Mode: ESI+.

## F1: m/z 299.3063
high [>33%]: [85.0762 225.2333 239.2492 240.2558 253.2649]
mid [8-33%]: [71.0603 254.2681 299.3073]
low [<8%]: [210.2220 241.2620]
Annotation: C18H39N2O+; most likely C18H38N2O as [M+H]+. No structure assigned. Retention time: 1186 s.
Peaks: m/z 299.3073 C18H39N2O+ (precursor); m/z 253.2649 C16H33N2+; m/z 239.2492 C15H31N2+; m/z 225.2333 C14H29N2+; m/z 210.2220 C14H28N+; m/z 85.0762 C4H9N2+; m/z 71.0603 C3H7N2+

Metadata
Mass spectrometer: maXis
Preparation in this study: Cultures grown in DMBgly, KsB, MM9 or R4 media; extracts analysed by LC-MS/MS on a maXis qTOF.
Medium: R4
Run type: medium control
Data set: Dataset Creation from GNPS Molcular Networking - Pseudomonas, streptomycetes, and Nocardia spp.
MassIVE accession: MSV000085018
